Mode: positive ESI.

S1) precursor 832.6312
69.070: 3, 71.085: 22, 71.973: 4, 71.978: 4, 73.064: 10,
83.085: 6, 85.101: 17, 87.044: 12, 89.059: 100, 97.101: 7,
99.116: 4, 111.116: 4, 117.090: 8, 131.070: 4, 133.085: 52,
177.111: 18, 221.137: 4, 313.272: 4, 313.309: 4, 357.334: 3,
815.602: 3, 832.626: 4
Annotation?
[M+NH4]+ of C42H86O14; a weak lead is CCCCCCCCCCCCCCCCOCCOCCOCCOCCOCCOCCOCCOCCOCCOCCOCCOCCOCCO or something close to it. RT 701 s.
Possible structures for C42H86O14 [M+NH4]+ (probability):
CCCCCCCCCCCCCCCCOCCOCCOCCOCCOCCOCCOCCOCCOCCOCCOCCOCCOCCO 56%
something else 44%
Peak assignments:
832.626 C42H90NO14+ (precursor)
313.309 C20H41O2+
313.272 C19H37O3+
221.137 C10H21O5+
177.111 C8H17O4+
133.085 C6H13O3+
117.090 C6H13O2+
99.116 C7H15+
97.101 C7H13+
89.059 C4H9O2+
87.044 C4H7O2+
85.101 C6H13+
83.085 C6H11+
73.064 C4H9O+
71.085 C5H11+

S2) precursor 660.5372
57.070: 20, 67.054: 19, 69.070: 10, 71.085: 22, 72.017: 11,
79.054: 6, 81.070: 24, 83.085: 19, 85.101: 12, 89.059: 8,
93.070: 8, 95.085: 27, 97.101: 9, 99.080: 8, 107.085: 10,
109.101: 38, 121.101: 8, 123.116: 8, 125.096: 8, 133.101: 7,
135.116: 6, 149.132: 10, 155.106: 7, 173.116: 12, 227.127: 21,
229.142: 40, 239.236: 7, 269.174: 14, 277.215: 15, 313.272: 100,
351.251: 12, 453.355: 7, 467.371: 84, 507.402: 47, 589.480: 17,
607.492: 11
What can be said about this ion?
Tentative composition C37H74NO8+. RT 705 s.
Peak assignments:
589.480 C37H65O5+ loss of H9NO3
351.251 C21H35O4+
313.272 C19H37O3+
277.215 C18H29O2+
269.174 C15H25O4+
239.236 C16H31O+
229.142 C12H21O4+
227.127 C12H19O4+
173.116 C9H17O3+
155.106 C9H15O2+
149.132 C11H17+
135.116 C10H15+
133.101 C10H13+
125.096 C8H13O+
123.116 C9H15+
121.101 C9H13+
109.101 C8H13+
107.085 C8H11+
99.080 C6H11O+
97.101 C7H13+
95.085 C7H11+
93.070 C7H9+
85.101 C6H13+
83.085 C6H11+
81.070 C6H9+
79.054 C6H7+
71.085 C5H11+
69.070 C5H9+
67.054 C5H7+
57.070 C4H9+

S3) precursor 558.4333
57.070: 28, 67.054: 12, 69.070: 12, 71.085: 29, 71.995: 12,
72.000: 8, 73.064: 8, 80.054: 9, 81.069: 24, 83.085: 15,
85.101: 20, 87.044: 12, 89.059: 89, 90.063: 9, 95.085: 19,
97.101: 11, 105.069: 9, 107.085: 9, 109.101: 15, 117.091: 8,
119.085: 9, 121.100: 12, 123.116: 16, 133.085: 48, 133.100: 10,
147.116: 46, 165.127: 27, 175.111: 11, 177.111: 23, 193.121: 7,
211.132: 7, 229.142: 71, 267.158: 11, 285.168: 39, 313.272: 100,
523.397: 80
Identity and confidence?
Tentative composition C31H60NO7+. RT 705 s.
Peak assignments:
523.397 C31H55O6+ loss of H2O + NH3
313.272 C19H37O3+
285.168 C15H25O5+
267.158 C15H23O4+
229.142 C12H21O4+
211.132 C12H19O3+
193.121 C12H17O2+
175.111 C12H15O+
165.127 C11H17O+
147.116 C11H15+
133.100 C10H13+
123.116 C9H15+
121.100 C9H13+
119.085 C9H11+
117.091 C6H13O2+
109.101 C8H13+
107.085 C8H11+
105.069 C8H9+
97.101 C7H13+
95.085 C7H11+
87.044 C4H7O2+
85.101 C6H13+
83.085 C6H11+
81.069 C6H9+
73.064 C4H9O+
71.085 C5H11+
69.070 C5H9+
67.054 C5H7+
57.070 C4H9+

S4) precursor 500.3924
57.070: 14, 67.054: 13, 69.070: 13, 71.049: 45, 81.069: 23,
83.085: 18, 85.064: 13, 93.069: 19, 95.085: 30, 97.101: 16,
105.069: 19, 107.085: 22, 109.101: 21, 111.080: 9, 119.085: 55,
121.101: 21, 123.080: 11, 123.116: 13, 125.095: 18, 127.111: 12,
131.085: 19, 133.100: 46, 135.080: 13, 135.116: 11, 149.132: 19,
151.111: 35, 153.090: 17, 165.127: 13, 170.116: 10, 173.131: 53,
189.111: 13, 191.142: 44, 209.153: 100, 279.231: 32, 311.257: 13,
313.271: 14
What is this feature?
C28H54NO6+; most likely C28H53NO6 as [M+H]+. No structure assigned. A better scan would help confirm this. RT 705 s.
Peak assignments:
313.271 C19H37O3+
311.257 C19H35O3+
279.231 C18H31O2+
209.153 C13H21O2+
191.142 C13H19O+
189.111 C9H17O4+
173.131 C13H17+
170.116 C9H16NO2+
165.127 C11H17O+
153.090 C9H13O2+
151.111 C10H15O+
149.132 C11H17+
135.116 C10H15+
135.080 C9H11O+
133.100 C10H13+
131.085 C10H11+
127.111 C8H15O+
125.095 C8H13O+
123.116 C9H15+
123.080 C8H11O+
121.101 C9H13+
119.085 C9H11+
111.080 C7H11O+
109.101 C8H13+
107.085 C8H11+
105.069 C8H9+
97.101 C7H13+
95.085 C7H11+
93.069 C7H9+
85.064 C5H9O+
83.085 C6H11+
81.069 C6H9+
71.049 C4H7O+
69.070 C5H9+
67.054 C5H7+
57.070 C4H9+

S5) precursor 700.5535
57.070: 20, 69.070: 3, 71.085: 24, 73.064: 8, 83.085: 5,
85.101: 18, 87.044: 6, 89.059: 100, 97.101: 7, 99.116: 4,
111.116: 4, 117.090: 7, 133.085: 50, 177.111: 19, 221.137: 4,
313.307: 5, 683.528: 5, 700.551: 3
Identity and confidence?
[M+NH4]+ of C36H74O11; a weak lead is CCCCCCCCCCCCCCCCOCCOCCOCCOCCOCCOCCOCCOCCOCCOCCO or something close to it. RT 704 s.
Possible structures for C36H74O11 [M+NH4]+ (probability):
CCCCCCCCCCCCCCCCOCCOCCOCCOCCOCCOCCOCCOCCOCCOCCO 40%
something else 60%
Peak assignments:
700.551 C36H78NO11+ (precursor)
683.528 C36H75O11+ loss of NH3
177.111 C8H17O4+
133.085 C6H13O3+
117.090 C6H13O2+
111.116 C8H15+
97.101 C7H13+
89.059 C4H9O2+
87.044 C4H7O2+
85.101 C6H13+
83.085 C6H11+
73.064 C4H9O+
71.085 C5H11+
57.070 C4H9+

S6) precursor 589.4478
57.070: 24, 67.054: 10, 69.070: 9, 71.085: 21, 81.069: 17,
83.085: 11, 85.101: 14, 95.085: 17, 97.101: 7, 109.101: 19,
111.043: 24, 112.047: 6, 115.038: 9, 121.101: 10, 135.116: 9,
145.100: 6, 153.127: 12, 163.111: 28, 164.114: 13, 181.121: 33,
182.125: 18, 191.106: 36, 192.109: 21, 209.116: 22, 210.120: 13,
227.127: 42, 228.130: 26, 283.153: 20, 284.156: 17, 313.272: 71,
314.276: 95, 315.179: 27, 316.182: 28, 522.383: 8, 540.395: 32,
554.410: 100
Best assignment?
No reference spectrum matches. Formula: undetermined. Losses from the precursor: H2O + NH3 to 554.410. Small ions: 163.111 C11H15O+, 153.127 C10H17O+, 145.100 C11H13+, 135.116 C10H15+, 121.101 C9H13+, 115.038 C5H7O3+, 111.043 C6H7O2+, 109.101 C8H13+, 97.101 C7H13+, 95.085 C7H11+, 85.101 C6H13+, 83.085 C6H11+, 81.069 C6H9+, 71.085 C5H11+, 69.070 C5H9+, 67.054 C5H7+, 57.070 C4H9+. RT 706 s.

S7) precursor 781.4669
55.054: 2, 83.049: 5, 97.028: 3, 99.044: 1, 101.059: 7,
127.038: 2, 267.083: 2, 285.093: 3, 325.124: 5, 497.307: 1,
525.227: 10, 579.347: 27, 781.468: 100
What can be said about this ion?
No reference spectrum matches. Formula: undetermined. Small ions: 127.038 C6H7O3+, 101.059 C5H9O2+, 97.028 C5H5O2+, 83.049 C5H7O+, 55.054 C4H7+. RT 702 s.

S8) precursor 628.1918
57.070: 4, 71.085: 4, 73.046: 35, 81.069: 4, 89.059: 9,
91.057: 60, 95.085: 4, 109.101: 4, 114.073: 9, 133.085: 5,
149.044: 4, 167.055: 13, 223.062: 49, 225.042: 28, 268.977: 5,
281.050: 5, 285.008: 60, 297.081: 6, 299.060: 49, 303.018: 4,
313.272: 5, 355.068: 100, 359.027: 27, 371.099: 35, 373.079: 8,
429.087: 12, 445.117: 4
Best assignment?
Likely siloxane background ion. RT 702 s.

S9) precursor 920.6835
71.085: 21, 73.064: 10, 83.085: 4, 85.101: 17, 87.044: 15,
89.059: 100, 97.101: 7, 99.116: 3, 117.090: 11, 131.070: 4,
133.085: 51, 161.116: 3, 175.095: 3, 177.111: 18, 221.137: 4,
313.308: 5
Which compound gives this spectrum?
[M+NH4]+ of C46H94O16; a weak lead is CCCCCCCCCCCCCCCCOCCOCCOCCOCCOCCOCCOCCOCCOCCOCCOCCOCCOCCOCCOCCO or something close to it. RT 699 s.
Possible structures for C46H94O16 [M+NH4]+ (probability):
CCCCCCCCCCCCCCCCOCCOCCOCCOCCOCCOCCOCCOCCOCCOCCOCCOCCOCCOCCOCCO 37%
something else 63%
Peak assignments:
313.308 C20H41O2+
177.111 C8H17O4+
133.085 C6H13O3+
131.070 C6H11O3+
117.090 C6H13O2+
97.101 C7H13+
89.059 C4H9O2+
87.044 C4H7O2+
85.101 C6H13+
83.085 C6H11+
73.064 C4H9O+
71.085 C5H11+

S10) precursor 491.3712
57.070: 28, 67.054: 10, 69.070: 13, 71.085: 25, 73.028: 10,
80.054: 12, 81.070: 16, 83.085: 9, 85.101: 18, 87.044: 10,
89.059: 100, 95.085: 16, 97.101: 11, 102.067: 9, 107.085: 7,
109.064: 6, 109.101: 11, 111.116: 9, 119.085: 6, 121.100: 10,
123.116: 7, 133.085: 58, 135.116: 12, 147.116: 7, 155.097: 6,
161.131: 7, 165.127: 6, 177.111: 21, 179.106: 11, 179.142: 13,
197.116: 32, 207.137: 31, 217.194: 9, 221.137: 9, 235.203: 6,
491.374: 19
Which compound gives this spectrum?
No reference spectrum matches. Formula: undetermined. Small ions: 165.127 C11H17O+, 147.116 C11H15+, 135.116 C10H15+, 133.085 C6H13O3+, 123.116 C9H15+, 121.100 C9H13+, 119.085 C9H11+, 111.116 C8H15+, 109.101 C8H13+, 109.064 C7H9O+, 107.085 C8H11+, 97.101 C7H13+, 95.085 C7H11+, 89.059 C4H9O2+, 87.044 C4H7O2+, 85.101 C6H13+, 83.085 C6H11+, 81.070 C6H9+, 73.028 C3H5O2+, 71.085 C5H11+, 69.070 C5H9+, 67.054 C5H7+, 57.070 C4H9+. Possible markers: 133.085 (polyethylene glycol unit), 89.059 (polyethylene glycol unit). RT 705 s.

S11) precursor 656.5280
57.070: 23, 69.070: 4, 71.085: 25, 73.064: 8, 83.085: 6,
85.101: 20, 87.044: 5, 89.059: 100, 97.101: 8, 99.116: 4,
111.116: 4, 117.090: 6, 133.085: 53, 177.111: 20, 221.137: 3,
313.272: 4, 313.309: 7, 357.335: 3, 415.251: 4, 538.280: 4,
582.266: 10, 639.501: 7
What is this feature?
[M+NH4]+ of C34H70O10; a weak lead is CCCCCCCCCCCCCCCCOCCOCCOCCOCCOCCOCCOCCOCCOCCO or something close to it. RT 705 s.
Possible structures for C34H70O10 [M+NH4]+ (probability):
CCCCCCCCCCCCCCCCOCCOCCOCCOCCOCCOCCOCCOCCOCCO 70%
something else 30%
Peak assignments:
639.501 C34H71O10+ loss of NH3
415.251 C18H39O10+
313.309 C20H41O2+
117.090 C6H13O2+
111.116 C8H15+
97.101 C7H13+
87.044 C4H7O2+
85.101 C6H13+
83.085 C6H11+
73.064 C4H9O+
71.085 C5H11+
57.070 C4H9+

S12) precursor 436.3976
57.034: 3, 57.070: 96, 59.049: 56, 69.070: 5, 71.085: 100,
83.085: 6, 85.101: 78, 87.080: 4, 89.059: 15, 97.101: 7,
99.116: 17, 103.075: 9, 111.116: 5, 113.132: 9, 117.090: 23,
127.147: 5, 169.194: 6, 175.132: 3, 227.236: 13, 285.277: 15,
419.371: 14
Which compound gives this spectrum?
[M+NH4]+ of C24H50O5; a weak lead is CCCCCCCCCCCCOCC(C)OCC(C)OCC(C)OCC(C)O or something close to it. RT 701 s.
Possible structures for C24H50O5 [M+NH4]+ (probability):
CCCCCCCCCCCCOCC(C)OCC(C)OCC(C)OCC(C)O 44%
2-[2-[2-(2-dodecoxypropoxy)propoxy]propoxy]propan-1-ol, CCCCCCCCCCCCOC(C)COC(C)COC(C)COC(C)CO 21%
something else 35%
Peak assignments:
419.371 C24H51O5+ loss of NH3
227.236 C15H31O+
169.194 C12H25+
127.147 C9H19+
117.090 C6H13O2+
113.132 C8H17+
111.116 C8H15+
103.075 C5H11O2+
99.116 C7H15+
97.101 C7H13+
85.101 C6H13+
83.085 C6H11+
71.085 C5H11+
69.070 C5H9+
59.049 C3H7O+
57.070 C4H9+

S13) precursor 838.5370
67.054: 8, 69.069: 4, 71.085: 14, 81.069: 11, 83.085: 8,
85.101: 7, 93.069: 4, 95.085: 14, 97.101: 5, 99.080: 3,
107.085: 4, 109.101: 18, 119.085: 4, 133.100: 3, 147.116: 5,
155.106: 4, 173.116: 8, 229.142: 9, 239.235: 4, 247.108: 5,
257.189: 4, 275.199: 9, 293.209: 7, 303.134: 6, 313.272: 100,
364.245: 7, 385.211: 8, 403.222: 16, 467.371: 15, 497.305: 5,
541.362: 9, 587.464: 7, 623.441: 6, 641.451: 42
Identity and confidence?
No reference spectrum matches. Formula: undetermined. Small ions: 173.116 C9H17O3+, 109.101 C8H13+, 95.085 C7H11+, 85.101 C6H13+, 83.085 C6H11+, 81.069 C6H9+, 71.085 C5H11+, 67.054 C5H7+. RT 704 s.

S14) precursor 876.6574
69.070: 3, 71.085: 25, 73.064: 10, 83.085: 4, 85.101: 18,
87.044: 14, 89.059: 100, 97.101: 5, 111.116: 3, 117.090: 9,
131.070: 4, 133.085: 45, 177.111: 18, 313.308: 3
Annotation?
[M+NH4]+ of C44H90O15; a weak lead is CCCCCCCCCCCCCCCCOCCOCCOCCOCCOCCOCCOCCOCCOCCOCCOCCOCCOCCOCCO or something close to it. RT 699 s.
Possible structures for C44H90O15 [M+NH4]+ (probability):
CCCCCCCCCCCCCCCCOCCOCCOCCOCCOCCOCCOCCOCCOCCOCCOCCOCCOCCOCCO 43%
something else 57%
Peak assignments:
177.111 C8H17O4+
133.085 C6H13O3+
131.070 C6H11O3+
117.090 C6H13O2+
97.101 C7H13+
89.059 C4H9O2+
87.044 C4H7O2+
85.101 C6H13+
83.085 C6H11+
73.064 C4H9O+
71.085 C5H11+

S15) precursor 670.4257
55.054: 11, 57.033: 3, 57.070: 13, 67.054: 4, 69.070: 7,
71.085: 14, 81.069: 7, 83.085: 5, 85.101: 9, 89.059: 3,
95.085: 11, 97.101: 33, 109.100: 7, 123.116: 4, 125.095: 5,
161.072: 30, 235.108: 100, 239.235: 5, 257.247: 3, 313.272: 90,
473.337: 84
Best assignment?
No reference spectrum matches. Ranked ion formulas (unconfirmed): C32H65NO11P+ (score 0.83, explains 100%). Under C32H65NO11P+: assigned ions: 473.337 C26H50O5P+, 313.272 C19H37O3+, 239.235 C16H31O+, 235.108 C10H20O4P+, 125.095 C8H13O+, 109.100 C8H13+, 97.101 C7H13+, 95.085 C7H11+, 85.101 C6H13+, 83.085 C6H11+, 81.069 C6H9+, 71.085 C5H11+, 69.070 C5H9+, 57.070 C4H9+, 55.054 C4H7+. RT 700 s.

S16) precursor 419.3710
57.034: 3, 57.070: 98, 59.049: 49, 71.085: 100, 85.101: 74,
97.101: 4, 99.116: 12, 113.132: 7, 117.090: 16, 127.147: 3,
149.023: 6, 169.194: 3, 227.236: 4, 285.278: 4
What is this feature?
[M+H]+ of C24H50O5; a weak lead is CCCCCCCCCCCCOCC(C)OCC(C)OCC(C)OCC(C)O or something close to it. RT 702 s.
Possible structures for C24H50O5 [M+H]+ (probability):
CCCCCCCCCCCCOCC(C)OCC(C)OCC(C)OCC(C)O 37%
2-[2-[2-(2-dodecoxypropoxy)propoxy]propoxy]propan-1-ol, CCCCCCCCCCCCOC(C)COC(C)COC(C)COC(C)CO 20%
something else 43%
Peak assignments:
285.278 C18H37O2+
117.090 C6H13O2+
113.132 C8H17+
99.116 C7H15+
85.101 C6H13+
71.085 C5H11+
59.049 C3H7O+
57.070 C4H9+

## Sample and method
Source given for the study: environmental samples
Material: algae extract
Method: laboratory 30
Extract: PPL solid-phase extraction
Project: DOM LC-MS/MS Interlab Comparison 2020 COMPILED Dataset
